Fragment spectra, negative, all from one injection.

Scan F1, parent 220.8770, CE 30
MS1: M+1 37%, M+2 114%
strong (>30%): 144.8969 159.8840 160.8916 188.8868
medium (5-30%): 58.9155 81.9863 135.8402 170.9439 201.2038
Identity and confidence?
Likely inorganic or metal-containing ion. Estimated probability 0.80. tR 1027 s.

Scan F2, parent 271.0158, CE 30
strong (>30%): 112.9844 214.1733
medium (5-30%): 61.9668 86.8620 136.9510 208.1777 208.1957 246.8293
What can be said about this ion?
Likely inorganic or metal-containing ion. Estimated probability 0.65. tR 1027 s.

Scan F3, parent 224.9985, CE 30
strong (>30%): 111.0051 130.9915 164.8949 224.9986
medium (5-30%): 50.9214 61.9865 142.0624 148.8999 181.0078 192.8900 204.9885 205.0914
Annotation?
Mass differences fit CO2 to 181.0078. tR 1028 s.

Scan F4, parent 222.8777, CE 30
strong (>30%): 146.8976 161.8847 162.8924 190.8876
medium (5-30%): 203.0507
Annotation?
Likely inorganic or metal-containing ion. Estimated probability 0.80. tR 1029 s.

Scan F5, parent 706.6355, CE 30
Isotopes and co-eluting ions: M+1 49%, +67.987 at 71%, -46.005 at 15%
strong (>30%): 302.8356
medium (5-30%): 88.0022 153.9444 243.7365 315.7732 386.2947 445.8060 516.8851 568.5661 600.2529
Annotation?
Tentative composition C44H84NO5-. Some main peaks are unassigned, so the spectrum may be mixed. tR 1033 s.

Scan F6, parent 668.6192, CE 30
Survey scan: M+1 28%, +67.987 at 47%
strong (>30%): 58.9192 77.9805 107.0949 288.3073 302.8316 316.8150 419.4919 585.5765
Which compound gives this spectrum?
Likely inorganic or metal-containing ion. Estimated probability 0.65. tR 1035 s.

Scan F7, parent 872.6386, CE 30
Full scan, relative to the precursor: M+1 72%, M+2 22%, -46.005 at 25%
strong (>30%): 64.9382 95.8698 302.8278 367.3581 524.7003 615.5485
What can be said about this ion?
Tentative composition C48H91NO10P-. Some main peaks are unassigned, so the spectrum may be mixed. tR 1036 s.

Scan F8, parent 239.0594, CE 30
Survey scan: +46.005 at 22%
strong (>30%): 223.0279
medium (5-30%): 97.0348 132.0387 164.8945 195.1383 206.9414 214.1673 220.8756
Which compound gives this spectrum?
Ranked ion formulas (unconfirmed): C8H15O6S-, score 0.08. tR 1038 s.

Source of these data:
Instrument: Thermo Q Exactive HF-X Orbitrap
Preparation in this study: Cells treated 24 h, MTBE/methanol lipid extraction with SPLASH LIPIDOMIX internal standard; reversed phase C30 LC, Q Exactive HF-X, polarity switching, MS 200-1400 m/z.
Method: data-dependent MS2, negative mode
Run type: pooled QC
This injection: material: Hep3B Cells; chromatography: Reversed phase; Thermo Accucore C30 (150 x 2.1mm,2.6um)
Project: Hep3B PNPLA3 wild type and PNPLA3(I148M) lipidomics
